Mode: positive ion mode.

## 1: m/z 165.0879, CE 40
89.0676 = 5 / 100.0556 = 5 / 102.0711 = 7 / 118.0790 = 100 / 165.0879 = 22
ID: Ion formula probably C8H14NaO2+. This ion alone may not settle the call. Much of the strong signal is not assigned to this ion. RT = 9.4 min

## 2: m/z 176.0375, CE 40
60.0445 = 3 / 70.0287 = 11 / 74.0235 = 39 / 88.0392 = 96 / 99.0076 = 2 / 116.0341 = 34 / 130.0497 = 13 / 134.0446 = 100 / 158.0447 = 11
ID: Ion formula probably C6H10NO3S+. Class: Carboxylic acids and derivatives. The spectrum may be mixed. RT = 9.3 min.
Peaks:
  70.0287 C3H4NO+
  74.0235 C2H4NO2+
  88.0392 C3H6NO2+ (loss of C3H4OS)
  116.0341 C4H6NO3+ (loss of C2H4S)
  130.0497 C5H8NO3+ (loss of CH2S)

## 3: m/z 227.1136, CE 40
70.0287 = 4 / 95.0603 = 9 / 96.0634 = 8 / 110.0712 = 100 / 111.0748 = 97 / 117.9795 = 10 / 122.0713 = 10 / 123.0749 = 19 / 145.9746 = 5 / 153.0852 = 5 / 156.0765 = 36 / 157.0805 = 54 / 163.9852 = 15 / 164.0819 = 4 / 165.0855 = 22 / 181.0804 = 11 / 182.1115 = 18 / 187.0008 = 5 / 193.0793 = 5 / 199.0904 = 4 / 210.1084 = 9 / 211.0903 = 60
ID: C9H15N4O3+; most likely C9H14N4O3 as [M+H]+. No structure assigned. Much of the strong signal is not assigned to this ion. RT = 9.3 min

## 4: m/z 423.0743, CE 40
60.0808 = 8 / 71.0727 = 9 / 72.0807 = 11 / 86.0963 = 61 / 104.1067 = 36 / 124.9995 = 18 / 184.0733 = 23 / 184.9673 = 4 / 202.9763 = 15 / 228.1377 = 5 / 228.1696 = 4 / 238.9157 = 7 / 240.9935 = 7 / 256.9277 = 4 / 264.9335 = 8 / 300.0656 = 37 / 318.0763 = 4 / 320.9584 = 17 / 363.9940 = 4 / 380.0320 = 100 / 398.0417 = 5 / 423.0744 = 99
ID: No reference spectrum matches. No formula scored well. Fragments with one fitting formula: 104.1067 C5H14NO+, 86.0963 C5H12N+, 72.0807 C4H10N+, 60.0808 C3H10N+. RT = 9.3 min

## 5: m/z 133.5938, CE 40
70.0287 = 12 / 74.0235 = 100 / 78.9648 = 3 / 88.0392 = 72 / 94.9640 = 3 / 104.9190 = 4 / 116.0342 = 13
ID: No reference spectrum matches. No formula scored well. The spectrum may be mixed. RT = 9.4 min

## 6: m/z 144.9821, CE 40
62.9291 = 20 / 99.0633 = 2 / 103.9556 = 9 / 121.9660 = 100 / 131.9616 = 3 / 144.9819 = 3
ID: Reads as inorganic or metal-containing ion. RT = 9.4 min

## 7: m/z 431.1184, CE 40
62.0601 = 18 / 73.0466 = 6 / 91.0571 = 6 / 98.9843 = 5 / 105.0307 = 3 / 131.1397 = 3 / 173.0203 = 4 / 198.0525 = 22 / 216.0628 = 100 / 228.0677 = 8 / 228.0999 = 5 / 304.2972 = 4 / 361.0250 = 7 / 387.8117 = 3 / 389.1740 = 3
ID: Ion formula probably C10H29N2O12P2+. Class: Glycerophospholipids. RT = 9.3 min.
Peaks:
  62.0601 C2H8NO+
  98.9843 H4O4P+
  173.0203 C3H10O6P+
  198.0525 C5H13NO5P+
  216.0628 C5H15NO6P+
  228.0999 C7H19NO5P+

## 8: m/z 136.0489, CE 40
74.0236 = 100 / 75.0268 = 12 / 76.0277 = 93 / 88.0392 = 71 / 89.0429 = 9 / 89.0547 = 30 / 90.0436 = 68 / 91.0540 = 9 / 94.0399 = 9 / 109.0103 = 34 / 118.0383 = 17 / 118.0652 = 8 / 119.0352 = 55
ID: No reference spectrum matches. No formula scored well. Losses from the precursor: CH2O2 to 90.0436, C2H4O2 to 76.0277. Fragments with one fitting formula: 94.0399 C4H4N3+, 88.0392 C3H6NO2+, 74.0236 C2H4NO2+. The spectrum may be mixed. RT = 9.3 min

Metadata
Acquired on: Thermo Q Exactive HF-X Orbitrap
Study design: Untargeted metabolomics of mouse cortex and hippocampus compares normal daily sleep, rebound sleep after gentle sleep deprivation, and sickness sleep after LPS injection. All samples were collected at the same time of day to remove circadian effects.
Run type: pooled QC
Method: data-dependent MS/MS, positive mode
Sample: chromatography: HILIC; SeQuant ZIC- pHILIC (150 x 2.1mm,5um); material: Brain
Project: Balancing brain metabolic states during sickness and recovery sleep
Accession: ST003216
